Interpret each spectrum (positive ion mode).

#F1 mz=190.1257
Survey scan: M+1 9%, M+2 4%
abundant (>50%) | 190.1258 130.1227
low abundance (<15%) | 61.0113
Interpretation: C9H20NOS+; most likely C9H19NOS as [M+H]+. No structure assigned. Observed at 7.3 min. Collision energy 30.
Possible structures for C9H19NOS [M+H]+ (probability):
  N-(2-sulfanylethyl)heptanamide, CCCCCCC(=O)NCCS (5%)
  CC(=O)CCCCCNCCS (in silico) (5%)
  none of these (90%)
Peak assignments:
  190.1258: C9H20NOS+ (precursor)
  130.1227: C7H16NO+ loss of C2H4S
  61.0113: C2H5S+

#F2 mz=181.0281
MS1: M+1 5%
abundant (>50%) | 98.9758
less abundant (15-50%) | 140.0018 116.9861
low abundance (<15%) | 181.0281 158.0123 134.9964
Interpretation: Likely calcium adduct ion: CaC6H9N2O2+. Observed at 7.2 min. Collision energy 30.

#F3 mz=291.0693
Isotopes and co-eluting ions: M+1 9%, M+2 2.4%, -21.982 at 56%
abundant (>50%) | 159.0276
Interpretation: Tentatively Inosine, O=c1nc[nH]c2c1ncn2C1OC(CO)C(O)C1O (C10H12N4O5, [M+Na]+). Another ion of the same compound would help confirm this. Observed at 7.2 min. Collision energy 30.
Peak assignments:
  159.0276: C5H4N4NaO+

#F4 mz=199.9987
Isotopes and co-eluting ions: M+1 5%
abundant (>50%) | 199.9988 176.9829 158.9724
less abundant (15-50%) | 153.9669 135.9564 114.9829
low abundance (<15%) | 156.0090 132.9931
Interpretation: Reads as inorganic or metal-containing ion. Observed at 7.3 min. Collision energy 30.

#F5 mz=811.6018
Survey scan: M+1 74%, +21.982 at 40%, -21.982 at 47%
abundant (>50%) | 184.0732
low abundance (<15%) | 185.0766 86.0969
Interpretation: Likely the lipid PC 38:4 (C46H84NO8P, [M+H]+). What was isolated is the M+1 isotope of that ion. Observed at 7.2 min. Collision energy 30.

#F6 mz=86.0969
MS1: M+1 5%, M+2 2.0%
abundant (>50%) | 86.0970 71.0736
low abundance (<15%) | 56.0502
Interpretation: Tentative composition C5H12N+. Observed at 7.3 min. Collision energy 30.
Possible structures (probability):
  n,n,n-trimethylethenaminium, C=C[N+](C)(C)C as [M]+ (17%)
  diethyl(methanidylidene)azanium, [CH-]=[N+](CC)CC as [M+H]+ (7%)
  N-ethenyl-N-methylethanamine, C=CN(C)CC as [M+H]+ (3%)
  none of these (73%)
Peak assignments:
  86.0970: C5H12N+ (precursor)
  56.0502: C3H6N+ loss of C2H6

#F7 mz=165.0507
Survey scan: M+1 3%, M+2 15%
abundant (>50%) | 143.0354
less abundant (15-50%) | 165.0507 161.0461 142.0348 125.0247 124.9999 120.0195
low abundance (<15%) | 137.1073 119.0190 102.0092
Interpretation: Likely magnesium adduct ion: MgC6H9N2O2+. A better scan would help confirm this. Observed at 7.3 min. Collision energy 30.

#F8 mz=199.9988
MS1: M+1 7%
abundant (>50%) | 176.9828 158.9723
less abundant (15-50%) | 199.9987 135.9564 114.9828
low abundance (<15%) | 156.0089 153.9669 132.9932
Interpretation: Reads as inorganic or metal-containing ion. Observed at 7.3 min. Collision energy 30.

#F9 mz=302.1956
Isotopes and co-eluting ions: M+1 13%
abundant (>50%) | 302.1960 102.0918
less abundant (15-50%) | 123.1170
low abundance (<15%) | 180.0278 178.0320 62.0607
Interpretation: Tentatively CC1(C)CC(OC(=O)CCC(=O)O)CC(C)(C)N1CCO (C15H27NO5, [M+H]+). Observed at 7.3 min. Collision energy 30.
Possible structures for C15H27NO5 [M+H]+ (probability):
  CC1(C)CC(OC(=O)CCC(=O)O)CC(C)(C)N1CCO (64%)
  CC1(C)CC(O)CC(C)(C)N1CCOC(=O)CCC(=O)O (5%)
  CCON1C(C)(C)CC(OC(=O)CCC(=O)O)CC1(C)C (4%)
  CC(O)N1C(C)(C)CC(OC(=O)CCC(=O)O)CC1(C)C (3%)
  none of these (24%)
Peak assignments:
  302.1960: C15H28NO5+ (precursor)
  123.1170: C9H15+
  102.0918: C5H12NO+
  62.0607: C2H8NO+

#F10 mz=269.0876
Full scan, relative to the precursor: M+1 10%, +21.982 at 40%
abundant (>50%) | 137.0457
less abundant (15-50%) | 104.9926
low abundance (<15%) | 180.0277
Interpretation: [M+H]+ of C10H12N4O5, probably Inosine, O=c1nc[nH]c2c1ncn2C1OC(CO)C(O)C1O. Likely class: Purine nucleosides. Observed at 7.1 min. Collision energy 30.
Possible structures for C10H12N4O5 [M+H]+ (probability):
  Inosine, O=c1nc[nH]c2c1ncn2C1OC(CO)C(O)C1O (74%)
  Allopurinol riboside, OCC1OC(n2ncc3c(O)ncnc32)C(O)C1O (10%)
  none of these (16%)
Peak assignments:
  137.0457: C5H5N4O+

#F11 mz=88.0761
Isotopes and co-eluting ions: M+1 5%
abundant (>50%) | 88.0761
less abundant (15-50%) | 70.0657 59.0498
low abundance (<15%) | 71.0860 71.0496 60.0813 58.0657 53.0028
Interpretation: C4H10NO+; most likely C4H9NO as [M+H]+. No structure assigned. Observed at 7.1 min. Collision energy 30.
Possible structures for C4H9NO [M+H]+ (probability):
  Morpholine, C1COCCN1 (17%)
  Isobutyramide, CC(C)C(N)=O (13%)
  3,3-dimethylaziridin-2-ol, CC1(C)NC1O (7%)
  3-aminobut-3-en-2-ol, C=C(N)C(C)O (7%)
  2,3,3-trimethyloxaziridine, CN1OC1(C)C (5%)
  none of these (51%)
Peak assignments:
  88.0761: C4H10NO+ (precursor)
  71.0496: C4H7O+ loss of NH3
  70.0657: C4H8N+ loss of H2O
  60.0813: C3H10N+ loss of CO
  59.0498: C3H7O+ loss of CH3N
  58.0657: C3H8N+ loss of CH2O

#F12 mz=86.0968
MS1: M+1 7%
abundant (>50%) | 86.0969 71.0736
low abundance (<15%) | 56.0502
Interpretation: Tentative composition C5H12N+. Observed at 7.2 min. Collision energy 30.
Possible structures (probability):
  n,n,n-trimethylethenaminium, C=C[N+](C)(C)C as [M]+ (17%)
  diethyl(methanidylidene)azanium, [CH-]=[N+](CC)CC as [M+H]+ (7%)
  N-ethenyl-N-methylethanamine, C=CN(C)CC as [M+H]+ (3%)
  none of these (73%)
Peak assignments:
  86.0969: C5H12N+ (precursor)
  56.0502: C3H6N+ loss of C2H6

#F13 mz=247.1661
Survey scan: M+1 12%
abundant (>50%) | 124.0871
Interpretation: Tentative composition C12H19N6+. Observed at 7.2 min. Collision energy 30.
Peak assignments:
  124.0871: C6H10N3+

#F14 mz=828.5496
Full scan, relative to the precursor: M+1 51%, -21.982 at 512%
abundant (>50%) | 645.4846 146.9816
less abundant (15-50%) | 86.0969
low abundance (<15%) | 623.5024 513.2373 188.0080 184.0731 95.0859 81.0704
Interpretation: C46H80NNaO8P+; most likely C46H80NO8P as [M+Na]+. No structure assigned. Likely class: Glycerophospholipids. Observed at 7.3 min. Collision energy 30.
Peak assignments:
  513.2373: C27H39NaO6P+
  188.0080: C4H8NNaO4P+
  146.9816: C2H5NaO4P+
  95.0859: C7H11+
  86.0969: C5H12N+
  81.0704: C6H9+

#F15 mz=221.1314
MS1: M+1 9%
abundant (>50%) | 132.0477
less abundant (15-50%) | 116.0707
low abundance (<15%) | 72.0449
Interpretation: Tentative composition C9H21N2O2S+. Observed at 7.1 min. Collision energy 30.
Peak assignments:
  132.0477: C5H10NOS+ loss of C4H11NO
  116.0707: C5H10NO2+
  72.0449: C3H6NO+

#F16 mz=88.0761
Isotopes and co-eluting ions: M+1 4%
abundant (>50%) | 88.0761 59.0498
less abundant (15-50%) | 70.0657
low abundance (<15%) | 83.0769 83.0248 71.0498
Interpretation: Tentative composition C4H10NO+. Observed at 7.3 min. Collision energy 30.
Possible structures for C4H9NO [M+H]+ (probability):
  3-ethyloxiran-2-amine, CCC1OC1N (14%)
  3,3-dimethyloxiran-2-amine, CC1(C)OC1N (12%)
  Isobutyramide, CC(C)C(N)=O (9%)
  none of these (65%)
Peak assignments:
  88.0761: C4H10NO+ (precursor)
  71.0498: C4H7O+ loss of NH3
  70.0657: C4H8N+ loss of H2O
  59.0498: C3H7O+ loss of CH3N

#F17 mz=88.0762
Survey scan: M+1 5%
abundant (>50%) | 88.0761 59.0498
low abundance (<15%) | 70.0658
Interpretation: Tentative composition C4H10NO+. Observed at 7.3 min. Collision energy 30.
Peak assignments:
  88.0761: C4H10NO+ (precursor)
  70.0658: C4H8N+ loss of H2O
  59.0498: C3H7O+ loss of CH3N

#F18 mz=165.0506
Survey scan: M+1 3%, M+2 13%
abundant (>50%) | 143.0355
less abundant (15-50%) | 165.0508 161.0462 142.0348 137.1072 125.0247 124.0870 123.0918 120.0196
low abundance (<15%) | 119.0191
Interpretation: Likely magnesium adduct ion: MgC6H9N2O2+. A better scan would help confirm this. Observed at 7.3 min. Collision energy 30.

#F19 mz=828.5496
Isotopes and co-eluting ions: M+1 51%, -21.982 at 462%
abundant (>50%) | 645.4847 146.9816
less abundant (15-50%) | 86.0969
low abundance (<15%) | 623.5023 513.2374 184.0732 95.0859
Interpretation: C46H80NNaO8P+; most likely C46H80NO8P as [M+Na]+. No structure assigned. Likely class: Glycerophospholipids. Observed at 7.2 min. Collision energy 30.
Peak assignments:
  513.2374: C27H39NaO6P+
  146.9816: C2H5NaO4P+
  95.0859: C7H11+
  86.0969: C5H12N+

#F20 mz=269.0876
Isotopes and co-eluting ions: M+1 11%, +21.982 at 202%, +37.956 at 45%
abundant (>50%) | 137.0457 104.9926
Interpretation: [M+H]+ of C10H12N4O5, probably Inosine, O=c1nc[nH]c2c1ncn2C1OC(CO)C(O)C1O. Likely class: Purine nucleosides. Observed at 7.2 min. Collision energy 30.
Possible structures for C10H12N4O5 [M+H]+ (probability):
  Inosine, O=c1nc[nH]c2c1ncn2C1OC(CO)C(O)C1O (74%)
  Allopurinol riboside, OCC1OC(n2ncc3c(O)ncnc32)C(O)C1O (10%)
  none of these (16%)
Peak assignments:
  137.0457: C5H5N4O+

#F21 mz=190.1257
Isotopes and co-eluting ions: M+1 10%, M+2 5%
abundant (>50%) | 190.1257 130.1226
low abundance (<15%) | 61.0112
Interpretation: C9H20NOS+; most likely C9H19NOS as [M+H]+. No structure assigned. Observed at 7.2 min. Collision energy 30.
Possible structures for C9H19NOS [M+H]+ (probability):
  N-(2-sulfanylethyl)heptanamide, CCCCCCC(=O)NCCS (5%)
  CC(=O)CCCCCNCCS (in silico) (5%)
  none of these (90%)
Peak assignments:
  190.1257: C9H20NOS+ (precursor)
  130.1226: C7H16NO+ loss of C2H4S
  61.0112: C2H5S+

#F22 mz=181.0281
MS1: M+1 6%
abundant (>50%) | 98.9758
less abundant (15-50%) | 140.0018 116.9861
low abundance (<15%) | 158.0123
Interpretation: Likely calcium adduct ion: CaC6H9N2O2+. Observed at 7.3 min. Collision energy 30.

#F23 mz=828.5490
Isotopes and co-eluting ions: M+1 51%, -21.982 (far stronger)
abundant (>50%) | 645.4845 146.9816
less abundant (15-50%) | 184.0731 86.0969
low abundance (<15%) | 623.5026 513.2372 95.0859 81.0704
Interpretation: C46H80NNaO8P+; most likely C46H80NO8P as [M+Na]+. No structure assigned. Likely class: Glycerophospholipids. Observed at 7.1 min. Collision energy 30.
Peak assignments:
  513.2372: C27H39NaO6P+
  146.9816: C2H5NaO4P+
  95.0859: C7H11+
  86.0969: C5H12N+
  81.0704: C6H9+

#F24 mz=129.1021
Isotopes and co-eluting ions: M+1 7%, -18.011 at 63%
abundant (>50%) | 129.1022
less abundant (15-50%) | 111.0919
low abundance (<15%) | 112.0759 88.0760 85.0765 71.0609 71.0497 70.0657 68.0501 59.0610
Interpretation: C6H13N2O+; most likely C6H12N2O as [M+H]+. No structure assigned. Observed at 7.2 min. Collision energy 30.
Peak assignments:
  129.1022: C6H13N2O+ (precursor)
  112.0759: C6H10NO+ loss of NH3
  111.0919: C6H11N2+ loss of H2O
  88.0760: C4H10NO+ loss of C2H3N
  85.0765: C4H9N2+ loss of C2H4O
  71.0609: C3H7N2+ loss of C3H6O
  71.0497: C4H7O+ loss of C2H6N2
  70.0657: C4H8N+ loss of C2H5NO
  68.0501: C4H6N+ loss of C2H7NO
  59.0610: C2H7N2+ loss of C4H6O

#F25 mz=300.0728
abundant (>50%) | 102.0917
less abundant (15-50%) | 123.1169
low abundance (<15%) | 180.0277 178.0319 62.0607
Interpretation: Low-mass fragments fit 123.1169 C9H15+, 102.0917 C5H12NO+. Formula: undetermined. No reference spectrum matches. Observed at 7.3 min. Collision energy 30.

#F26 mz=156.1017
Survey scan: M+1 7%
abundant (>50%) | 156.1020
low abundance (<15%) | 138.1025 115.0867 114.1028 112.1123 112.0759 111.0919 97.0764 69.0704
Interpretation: Tentative composition C8H14NO2+. Observed at 7.3 min. Collision energy 30.

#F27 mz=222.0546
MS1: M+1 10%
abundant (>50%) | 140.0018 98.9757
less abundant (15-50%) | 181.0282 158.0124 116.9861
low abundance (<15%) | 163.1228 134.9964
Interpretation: Likely calcium adduct ion: CaC8H12N3O2+. Observed at 7.4 min. Collision energy 30.

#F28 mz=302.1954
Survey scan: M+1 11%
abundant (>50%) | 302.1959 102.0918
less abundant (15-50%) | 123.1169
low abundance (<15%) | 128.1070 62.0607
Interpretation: Tentatively CC1(C)CC(OC(=O)CCC(=O)O)CC(C)(C)N1CCO (C15H27NO5, [M+H]+). Observed at 7.1 min. Collision energy 30.
Possible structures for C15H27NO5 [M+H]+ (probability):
  CC1(C)CC(OC(=O)CCC(=O)O)CC(C)(C)N1CCO (65%)
  CC1(C)CC(O)CC(C)(C)N1CCOC(=O)CCC(=O)O (5%)
  CCON1C(C)(C)CC(OC(=O)CCC(=O)O)CC1(C)C (4%)
  CC(O)N1C(C)(C)CC(OC(=O)CCC(=O)O)CC1(C)C (3%)
  none of these (23%)
Peak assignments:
  302.1959: C15H28NO5+ (precursor)
  128.1070: C7H14NO+
  123.1169: C9H15+
  102.0918: C5H12NO+
  62.0607: C2H8NO+

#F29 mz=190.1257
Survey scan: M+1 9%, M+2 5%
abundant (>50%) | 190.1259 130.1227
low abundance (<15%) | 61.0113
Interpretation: C9H20NOS+; most likely C9H19NOS as [M+H]+. No structure assigned. Observed at 7.3 min. Collision energy 30.
Possible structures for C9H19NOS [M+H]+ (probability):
  N-(2-sulfanylethyl)heptanamide, CCCCCCC(=O)NCCS (5%)
  CC(=O)CCCCCNCCS (in silico) (5%)
  none of these (90%)
Peak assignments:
  190.1259: C9H20NOS+ (precursor)
  130.1227: C7H16NO+ loss of C2H4S
  61.0113: C2H5S+

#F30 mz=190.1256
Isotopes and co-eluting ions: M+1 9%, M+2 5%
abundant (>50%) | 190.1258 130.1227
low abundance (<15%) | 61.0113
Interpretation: C9H20NOS+; most likely C9H19NOS as [M+H]+. No structure assigned. Observed at 7.1 min. Collision energy 30.
Possible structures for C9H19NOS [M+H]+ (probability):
  N-(2-sulfanylethyl)heptanamide, CCCCCCC(=O)NCCS (5%)
  CC(=O)CCCCCNCCS (in silico) (5%)
  none of these (90%)
Peak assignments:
  190.1258: C9H20NOS+ (precursor)
  130.1227: C7H16NO+ loss of C2H4S
  61.0113: C2H5S+

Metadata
Organism: Mus musculus
Acquired on: Thermo Q Exactive HF-X Orbitrap
Run details: method: HILIC positive mode; material: Liver; genotype: wild type; extract: acetonitrile/methanol/water 4/4/2; treatment: fed (control); chromatography: HILIC; Merck ZIC-HILIC (2.1x100 mm, 3.5 μm)
Study: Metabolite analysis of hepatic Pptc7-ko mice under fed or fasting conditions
